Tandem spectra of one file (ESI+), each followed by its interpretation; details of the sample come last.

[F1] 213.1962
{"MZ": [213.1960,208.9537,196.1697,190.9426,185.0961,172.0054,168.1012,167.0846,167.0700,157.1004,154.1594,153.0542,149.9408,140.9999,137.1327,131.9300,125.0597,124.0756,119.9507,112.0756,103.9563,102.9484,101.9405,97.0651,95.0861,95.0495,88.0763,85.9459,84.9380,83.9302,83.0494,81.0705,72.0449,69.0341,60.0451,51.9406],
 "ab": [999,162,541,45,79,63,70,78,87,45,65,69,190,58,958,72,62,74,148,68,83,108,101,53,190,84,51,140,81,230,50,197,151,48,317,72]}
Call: Tentative composition C12H25N2O+. The call may need more than this one scan. It comes off at 111 s.
Peak formulas, by exact mass: 60.0451 C2H6NO+ loss of C10H19N; 69.0341 C4H5O+ loss of C8H20N2; 72.0449 C3H6NO+ loss of C9H19N; 81.0705 C6H9+ loss of C6H16N2O; 83.0494 C5H7O+ loss of C7H18N2; 88.0763 C4H10NO+ loss of C8H15N; 95.0495 C6H7O+ loss of C6H18N2; 95.0861 C7H11+ loss of C5H14N2O; 97.0651 C6H9O+ loss of C6H16N2; 112.0756 C6H10NO+ loss of C6H15N; 137.1327 C10H17+ loss of C2H8N2O; 154.1594 C10H20N+ loss of C2H5NO; 196.1697 C12H22NO+ loss of NH3; 213.1960 C12H25N2O+ precursor

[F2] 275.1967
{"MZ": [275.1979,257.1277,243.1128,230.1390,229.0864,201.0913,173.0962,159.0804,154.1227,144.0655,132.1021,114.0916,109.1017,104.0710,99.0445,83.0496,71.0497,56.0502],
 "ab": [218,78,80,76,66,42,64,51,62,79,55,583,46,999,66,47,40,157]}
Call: Tentative composition C13H27N2O4+. It comes off at 122 s.
Peak formulas, by exact mass: 56.0502 C3H6N+; 71.0497 C4H7O+; 83.0496 C5H7O+ loss of C8H20N2O3; 99.0445 C5H7O2+ loss of C8H20N2O2; 104.0710 C4H10NO2+ loss of C9H17NO2; 109.1017 C8H13+ loss of C5H14N2O4; 114.0916 C6H12NO+ loss of C7H15NO3; 132.1021 C6H14NO2+ loss of C7H13NO2; 144.0655 C6H10NO3+ loss of C7H17NO; 154.1227 C9H16NO+ loss of C4H11NO3; 230.1390 C11H20NO4+ loss of C2H7N; 275.1979 C13H27N2O4+ precursor

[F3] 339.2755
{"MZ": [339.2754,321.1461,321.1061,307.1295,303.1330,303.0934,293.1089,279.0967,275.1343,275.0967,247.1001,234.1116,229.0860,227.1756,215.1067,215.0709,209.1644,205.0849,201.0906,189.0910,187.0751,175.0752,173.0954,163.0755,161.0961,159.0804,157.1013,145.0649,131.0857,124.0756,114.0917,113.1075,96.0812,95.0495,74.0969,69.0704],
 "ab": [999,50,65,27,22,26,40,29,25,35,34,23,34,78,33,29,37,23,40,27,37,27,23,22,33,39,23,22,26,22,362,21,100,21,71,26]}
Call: Tentative composition C18H35N4O2+. This scan alone may not settle the call. It comes off at 141 s.
Peak formulas, by exact mass: 69.0704 C5H9+; 74.0969 C4H12N+; 95.0495 C6H7O+; 96.0812 C6H10N+; 113.1075 C6H13N2+; 114.0917 C6H12NO+; 124.0756 C7H10NO+; 131.0857 C10H11+; 145.0649 C10H9O+ loss of C8H26N4O; 157.1013 C12H13+ loss of C6H22N4O2; 159.0804 C11H11O+ loss of C7H24N4O; 161.0961 C11H13O+ loss of C7H22N4O; 163.0755 C10H11O2+ loss of C8H24N4; 175.0752 C11H11O2+ loss of C7H24N4; 227.1756 C12H23N2O2+ loss of C6H12N2; 339.2754 C18H35N4O2+ precursor

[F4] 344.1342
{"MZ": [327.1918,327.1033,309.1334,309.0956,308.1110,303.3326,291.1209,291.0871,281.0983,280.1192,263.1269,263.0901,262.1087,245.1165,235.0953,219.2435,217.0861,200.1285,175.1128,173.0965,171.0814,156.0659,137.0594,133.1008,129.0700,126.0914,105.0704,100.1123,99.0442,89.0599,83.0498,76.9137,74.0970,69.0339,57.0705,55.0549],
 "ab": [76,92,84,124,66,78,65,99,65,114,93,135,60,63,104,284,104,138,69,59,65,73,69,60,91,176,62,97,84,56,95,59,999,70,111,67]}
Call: Tentative composition C15H22NO8+. It comes off at 183 s.
Peak formulas, by exact mass: 55.0549 C4H7+; 57.0705 C4H9+; 69.0339 C4H5O+; 74.0970 C4H12N+; 83.0498 C5H7O+; 89.0599 C4H9O2+; 99.0442 C5H7O2+; 100.1123 C6H14N+; 105.0704 C8H9+; 126.0914 C7H12NO+; 129.0700 C10H9+; 133.1008 C10H13+; 137.0594 C8H9O2+; 156.0659 C7H10NO3+ loss of C8H12O5; 171.0814 C12H11O+ loss of C3H11NO7; 173.0965 C12H13O+ loss of C3H9NO7; 175.1128 C12H15O+ loss of C3H7NO7; 200.1285 C10H18NO3+ loss of C5H4O5; 217.0861 C13H13O3+ loss of C2H9NO5; 262.1087 C14H16NO4+ loss of CH6O4; 280.1192 C14H18NO5+ loss of CH2O2 + H2O; 291.0871 C15H15O6+ loss of 2 H2O + NH3

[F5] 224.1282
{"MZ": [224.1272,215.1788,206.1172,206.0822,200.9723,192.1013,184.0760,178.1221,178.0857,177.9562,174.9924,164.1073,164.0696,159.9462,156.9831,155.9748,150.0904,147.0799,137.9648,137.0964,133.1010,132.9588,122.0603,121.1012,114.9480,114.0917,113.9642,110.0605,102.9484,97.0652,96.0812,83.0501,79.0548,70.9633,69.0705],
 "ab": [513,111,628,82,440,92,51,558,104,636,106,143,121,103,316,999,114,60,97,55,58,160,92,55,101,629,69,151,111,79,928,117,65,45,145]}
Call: Losses from the precursor: H2O to 206.1172, CH2O2 to 178.1221, C2H6O to 178.0857, C2H4O2 to 164.1073. By mass alone: 164.1073 C10H14NO+, 137.0964 C9H13O+, 122.0603 C7H8NO+, 121.1012 C9H13+, 114.0917 C6H12NO+, 110.0605 C6H8NO+, 97.0652 C6H9O+, 96.0812 C6H10N+, 79.0548 C6H7+, 69.0705 C5H9+. It comes off at 208 s.

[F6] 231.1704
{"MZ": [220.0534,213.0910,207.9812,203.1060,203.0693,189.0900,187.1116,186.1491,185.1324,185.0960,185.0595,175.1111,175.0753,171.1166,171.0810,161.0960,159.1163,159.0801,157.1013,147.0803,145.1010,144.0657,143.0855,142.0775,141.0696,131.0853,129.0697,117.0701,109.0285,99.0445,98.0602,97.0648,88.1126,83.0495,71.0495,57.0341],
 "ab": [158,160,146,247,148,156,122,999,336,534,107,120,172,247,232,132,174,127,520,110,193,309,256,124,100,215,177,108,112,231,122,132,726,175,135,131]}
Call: The ion is C11H23N2O3+. This scan alone may not settle the call. It comes off at 214 s.

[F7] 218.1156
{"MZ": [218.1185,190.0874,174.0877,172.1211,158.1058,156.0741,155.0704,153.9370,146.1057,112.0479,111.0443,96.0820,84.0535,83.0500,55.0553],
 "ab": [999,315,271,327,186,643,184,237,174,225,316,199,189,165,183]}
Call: Tentative composition C11H17NNaO2+. Another ion of the same compound would help confirm this. It comes off at 226 s.

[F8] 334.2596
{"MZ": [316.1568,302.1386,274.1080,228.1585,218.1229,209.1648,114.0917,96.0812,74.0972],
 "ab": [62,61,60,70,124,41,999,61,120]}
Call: By mass alone: 114.0917 C6H12NO+, 96.0812 C6H10N+. Candidate ion formulas, none certain: C17H36NO5+ (41% of fragment height). It comes off at 315 s.

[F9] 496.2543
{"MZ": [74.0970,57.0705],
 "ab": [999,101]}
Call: Tentative composition C25H38NO9+. Class: Carboxylic acids and derivatives. It comes off at 334 s.
Peak formulas, by exact mass: 57.0705 C4H9+; 74.0970 C4H12N+

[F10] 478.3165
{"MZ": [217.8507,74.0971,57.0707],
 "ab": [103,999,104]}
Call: By mass alone: 74.0971 C4H12N+. Candidate ion formulas, none certain: C27H44NO6+ (44% of fragment height). It comes off at 397 s.

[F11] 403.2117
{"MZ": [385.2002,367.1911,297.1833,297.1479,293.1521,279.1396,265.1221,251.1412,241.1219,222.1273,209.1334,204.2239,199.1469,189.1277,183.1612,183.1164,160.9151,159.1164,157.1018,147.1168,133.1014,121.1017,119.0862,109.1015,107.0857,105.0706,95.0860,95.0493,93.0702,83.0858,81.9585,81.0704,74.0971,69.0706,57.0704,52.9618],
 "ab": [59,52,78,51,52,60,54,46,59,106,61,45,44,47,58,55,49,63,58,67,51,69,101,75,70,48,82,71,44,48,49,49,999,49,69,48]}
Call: Tentative composition C23H31O6+. Some main peaks are unassigned, so the spectrum may be mixed. It comes off at 437 s.

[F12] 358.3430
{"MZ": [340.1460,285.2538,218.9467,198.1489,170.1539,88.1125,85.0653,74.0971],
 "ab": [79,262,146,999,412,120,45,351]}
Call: By mass alone: 88.1125 C5H14N+, 74.0971 C4H12N+. It comes off at 450 s.

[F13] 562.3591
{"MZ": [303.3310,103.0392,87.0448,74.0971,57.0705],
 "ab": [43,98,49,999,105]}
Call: Tentative composition C28H52NO10+. This scan alone may not settle the call. It comes off at 505 s.
Peak formulas, by exact mass: 57.0705 C4H9+; 87.0448 C4H7O2+; 103.0392 C4H7O3+

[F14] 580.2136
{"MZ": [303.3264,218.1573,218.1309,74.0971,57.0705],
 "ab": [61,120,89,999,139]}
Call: By mass alone: 74.0971 C4H12N+. It comes off at 525 s.

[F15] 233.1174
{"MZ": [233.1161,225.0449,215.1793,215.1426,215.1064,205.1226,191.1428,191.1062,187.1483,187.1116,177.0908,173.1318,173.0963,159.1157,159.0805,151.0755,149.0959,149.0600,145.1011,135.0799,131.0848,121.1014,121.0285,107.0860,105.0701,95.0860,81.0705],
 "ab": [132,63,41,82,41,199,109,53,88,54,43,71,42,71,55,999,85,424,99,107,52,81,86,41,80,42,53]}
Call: Tentative composition C14H17O3+. The call may need more than this one scan. It comes off at 554 s.
Peak formulas, by exact mass: 81.0705 C6H9+ loss of C8H8O3; 95.0860 C7H11+ loss of C7H6O3; 105.0701 C8H9+ loss of C6H8O3; 107.0860 C8H11+ loss of C6H6O3; 121.0285 C7H5O2+ loss of C7H12O; 121.1014 C9H13+ loss of C5H4O3; 135.0799 C9H11O+ loss of C5H6O2; 145.1011 C11H13+ loss of C3H4O3; 149.0600 C9H9O2+ loss of C5H8O; 149.0959 C10H13O+ loss of C4H4O2; 151.0755 C9H11O2+ loss of C5H6O; 159.0805 C11H11O+ loss of C3H6O2; 173.0963 C12H13O+ loss of C2H4O2; 177.0908 C11H13O2+ loss of C3H4O; 187.1116 C13H15O+ loss of CH2O2; 205.1226 C13H17O2+ loss of CO; 215.1064 C14H15O2+ loss of H2O; 233.1161 C14H17O3+ precursor

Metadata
Source given for the study: environmental samples
Mass spectrometer: Q Exactive
Preparation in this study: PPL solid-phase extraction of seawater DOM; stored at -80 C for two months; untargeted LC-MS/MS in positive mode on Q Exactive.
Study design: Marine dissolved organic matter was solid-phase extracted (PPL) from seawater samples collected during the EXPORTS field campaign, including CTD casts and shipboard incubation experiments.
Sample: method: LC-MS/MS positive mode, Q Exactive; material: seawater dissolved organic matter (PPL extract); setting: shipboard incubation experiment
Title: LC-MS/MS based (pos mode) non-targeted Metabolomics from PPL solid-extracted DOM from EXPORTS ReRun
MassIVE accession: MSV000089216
